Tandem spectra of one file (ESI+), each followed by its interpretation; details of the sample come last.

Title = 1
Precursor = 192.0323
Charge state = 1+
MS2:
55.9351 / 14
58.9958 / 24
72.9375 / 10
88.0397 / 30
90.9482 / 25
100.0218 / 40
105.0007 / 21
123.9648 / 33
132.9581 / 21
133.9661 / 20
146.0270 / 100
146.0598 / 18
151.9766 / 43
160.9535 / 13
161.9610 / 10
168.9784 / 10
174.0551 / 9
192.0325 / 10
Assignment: Precursor loses CH2O2 to 146.0270. Best ion formula, uncertain: C6H10NO4S+. The call may need more than this one scan. Retention 7.3 min.
Structure candidates for C6H9NO4S [M+H]+, most likely first: 2-methyl-1,3-thiazolidine-2,4-dicarboxylic acid, CC1(C(=O)O)NC(C(=O)O)CS1: 33% | 2-(carboxymethyl)-1,3-thiazolidine-4-carboxylic acid, O=C(O)CC1NC(C(=O)O)CS1: 6% | thiomorpholine-3,5-dicarboxylic acid, O=C(O)C1CSCC(C(=O)O)N1: 4% | 2-methyl-1,3-thiazolidine-2,5-dicarboxylic acid, CC1(C(=O)O)NCC(C(=O)O)S1: 4% | something else: 53%

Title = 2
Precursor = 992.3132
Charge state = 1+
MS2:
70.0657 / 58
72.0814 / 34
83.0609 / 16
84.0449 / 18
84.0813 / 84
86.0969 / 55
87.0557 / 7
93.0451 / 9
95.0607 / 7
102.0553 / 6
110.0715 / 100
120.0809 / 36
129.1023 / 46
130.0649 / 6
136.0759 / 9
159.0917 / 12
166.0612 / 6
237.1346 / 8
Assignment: Small ions: 120.0809 C8H10N+, 110.0715 C5H8N3+, 86.0969 C5H12N+, 84.0813 C5H10N+, 70.0657 C4H8N+. Formula: undetermined. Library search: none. Retention 6.0 min.

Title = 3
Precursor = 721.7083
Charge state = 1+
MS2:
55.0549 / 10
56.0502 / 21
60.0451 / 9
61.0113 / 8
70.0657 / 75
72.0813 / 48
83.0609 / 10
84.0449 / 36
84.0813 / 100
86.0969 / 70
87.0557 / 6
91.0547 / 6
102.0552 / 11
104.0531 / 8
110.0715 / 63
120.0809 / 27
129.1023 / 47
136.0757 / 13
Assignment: Small ions: 110.0715 C5H8N3+, 86.0969 C5H12N+, 84.0813 C5H10N+, 72.0813 C4H10N+, 70.0657 C4H8N+. Formula: undetermined. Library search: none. Retention 6.1 min.

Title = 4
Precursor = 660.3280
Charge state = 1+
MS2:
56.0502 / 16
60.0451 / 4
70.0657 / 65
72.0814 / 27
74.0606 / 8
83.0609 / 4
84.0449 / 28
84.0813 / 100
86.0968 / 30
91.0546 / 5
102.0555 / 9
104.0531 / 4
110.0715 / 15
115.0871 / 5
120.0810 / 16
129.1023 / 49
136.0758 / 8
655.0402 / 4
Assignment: Small ions: 86.0968 C5H12N+, 84.0813 C5H10N+, 84.0449 C4H6NO+, 72.0814 C4H10N+, 70.0657 C4H8N+. Formula: undetermined. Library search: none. Retention 6.2 min.

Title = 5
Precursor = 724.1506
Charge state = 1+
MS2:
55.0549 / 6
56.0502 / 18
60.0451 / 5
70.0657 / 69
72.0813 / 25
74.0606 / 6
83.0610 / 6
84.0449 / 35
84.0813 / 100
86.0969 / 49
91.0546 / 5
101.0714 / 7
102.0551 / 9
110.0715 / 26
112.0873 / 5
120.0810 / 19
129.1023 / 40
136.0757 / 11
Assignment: Small ions: 110.0715 C5H8N3+, 86.0969 C5H12N+, 84.0813 C5H10N+, 84.0449 C4H6NO+, 70.0657 C4H8N+. Candidate ion formulas, none certain: C22H34N3O24+ 0.12. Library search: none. Retention 6.1 min.

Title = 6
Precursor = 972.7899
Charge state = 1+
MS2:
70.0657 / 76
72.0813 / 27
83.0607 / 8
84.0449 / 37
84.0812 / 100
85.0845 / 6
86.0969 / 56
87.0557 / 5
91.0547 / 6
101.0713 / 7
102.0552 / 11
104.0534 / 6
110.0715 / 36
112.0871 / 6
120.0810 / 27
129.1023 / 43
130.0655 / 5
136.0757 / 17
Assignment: Small ions: 110.0715 C5H8N3+, 86.0969 C5H12N+, 84.0812 C5H10N+, 84.0449 C4H6NO+, 70.0657 C4H8N+. Formula: undetermined. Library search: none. Retention 6.1 min.

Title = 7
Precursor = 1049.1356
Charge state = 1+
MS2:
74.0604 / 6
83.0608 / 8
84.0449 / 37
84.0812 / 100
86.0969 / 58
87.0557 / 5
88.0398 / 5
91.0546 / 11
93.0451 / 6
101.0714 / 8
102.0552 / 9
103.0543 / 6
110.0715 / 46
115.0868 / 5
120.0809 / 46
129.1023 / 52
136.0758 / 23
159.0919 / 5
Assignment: Small ions: 120.0809 C8H10N+, 110.0715 C5H8N3+, 86.0969 C5H12N+, 84.0812 C5H10N+, 84.0449 C4H6NO+. Formula: undetermined. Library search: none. Retention 6.1 min.

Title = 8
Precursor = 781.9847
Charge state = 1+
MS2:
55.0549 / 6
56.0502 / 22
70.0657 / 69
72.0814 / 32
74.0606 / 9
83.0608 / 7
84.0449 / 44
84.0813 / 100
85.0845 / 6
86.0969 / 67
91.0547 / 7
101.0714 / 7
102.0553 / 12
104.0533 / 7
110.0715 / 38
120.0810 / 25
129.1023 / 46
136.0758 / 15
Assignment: Small ions: 110.0715 C5H8N3+, 86.0969 C5H12N+, 84.0813 C5H10N+, 84.0449 C4H6NO+, 70.0657 C4H8N+. Formula: undetermined. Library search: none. Retention 6.1 min.

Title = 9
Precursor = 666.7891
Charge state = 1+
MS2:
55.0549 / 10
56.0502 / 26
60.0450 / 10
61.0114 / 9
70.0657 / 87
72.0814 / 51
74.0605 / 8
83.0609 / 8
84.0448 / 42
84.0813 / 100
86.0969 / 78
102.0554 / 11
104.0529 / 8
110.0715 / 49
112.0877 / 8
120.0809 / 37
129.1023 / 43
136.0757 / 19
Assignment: Small ions: 110.0715 C5H8N3+, 86.0969 C5H12N+, 84.0813 C5H10N+, 72.0814 C4H10N+, 70.0657 C4H8N+. Formula: undetermined. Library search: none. Retention 6.0 min.

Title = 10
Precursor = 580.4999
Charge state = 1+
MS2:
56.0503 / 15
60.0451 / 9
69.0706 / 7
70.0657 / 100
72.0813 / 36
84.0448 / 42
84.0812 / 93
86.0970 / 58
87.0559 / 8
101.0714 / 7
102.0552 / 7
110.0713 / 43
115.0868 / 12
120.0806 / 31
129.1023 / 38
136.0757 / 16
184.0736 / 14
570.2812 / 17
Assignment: Small ions: 110.0713 C5H8N3+, 86.0970 C5H12N+, 84.0812 C5H10N+, 84.0448 C4H6NO+, 70.0657 C4H8N+. Formula: undetermined. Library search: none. Retention 6.0 min.

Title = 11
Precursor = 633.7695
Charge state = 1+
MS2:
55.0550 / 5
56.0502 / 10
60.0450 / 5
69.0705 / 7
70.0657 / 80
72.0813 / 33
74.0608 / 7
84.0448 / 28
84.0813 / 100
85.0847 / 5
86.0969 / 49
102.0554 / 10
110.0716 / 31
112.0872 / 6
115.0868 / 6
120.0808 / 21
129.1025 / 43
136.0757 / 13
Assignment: Small ions: 110.0716 C5H8N3+, 86.0969 C5H12N+, 84.0813 C5H10N+, 72.0813 C4H10N+, 70.0657 C4H8N+. Formula: undetermined. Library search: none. Retention 6.1 min.

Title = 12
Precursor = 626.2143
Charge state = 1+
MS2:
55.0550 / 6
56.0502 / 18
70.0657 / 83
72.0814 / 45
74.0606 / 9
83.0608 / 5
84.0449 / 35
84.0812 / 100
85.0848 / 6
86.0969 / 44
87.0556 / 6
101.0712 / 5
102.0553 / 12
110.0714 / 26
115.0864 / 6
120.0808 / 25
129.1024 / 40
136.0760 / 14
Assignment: Small ions: 86.0969 C5H12N+, 84.0812 C5H10N+, 84.0449 C4H6NO+, 72.0814 C4H10N+, 70.0657 C4H8N+. Candidate ion formulas, none certain: C22H36N5O16+ 0.11. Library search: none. Retention 6.0 min.

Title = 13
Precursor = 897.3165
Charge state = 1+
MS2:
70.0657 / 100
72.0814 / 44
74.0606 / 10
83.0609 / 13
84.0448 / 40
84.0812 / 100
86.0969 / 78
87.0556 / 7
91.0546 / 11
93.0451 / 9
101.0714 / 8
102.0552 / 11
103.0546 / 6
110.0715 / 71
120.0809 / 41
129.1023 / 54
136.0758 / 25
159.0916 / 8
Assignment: Small ions: 110.0715 C5H8N3+, 86.0969 C5H12N+, 84.0812 C5H10N+, 72.0814 C4H10N+, 70.0657 C4H8N+. Formula: undetermined. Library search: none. Retention 6.1 min.

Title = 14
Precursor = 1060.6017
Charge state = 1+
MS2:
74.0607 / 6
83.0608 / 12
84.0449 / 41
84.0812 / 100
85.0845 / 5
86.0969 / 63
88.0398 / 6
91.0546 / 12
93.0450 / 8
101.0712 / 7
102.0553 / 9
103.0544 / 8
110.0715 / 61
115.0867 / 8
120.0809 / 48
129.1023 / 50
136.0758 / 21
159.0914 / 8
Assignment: Small ions: 120.0809 C8H10N+, 110.0715 C5H8N3+, 86.0969 C5H12N+, 84.0812 C5H10N+, 84.0449 C4H6NO+. Formula: undetermined. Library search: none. Retention 6.0 min.

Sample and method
Species: Golden Syrian hamster
Instrument: Q Exactive Plus
Preparation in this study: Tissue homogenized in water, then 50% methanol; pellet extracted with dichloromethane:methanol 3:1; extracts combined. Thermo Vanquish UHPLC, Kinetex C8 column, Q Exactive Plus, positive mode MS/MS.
This injection: material: gut; method: C8 column, positive mode, Q Exactive Plus; health: infected with Leishmania donovani; treatment: antibiotics
Title: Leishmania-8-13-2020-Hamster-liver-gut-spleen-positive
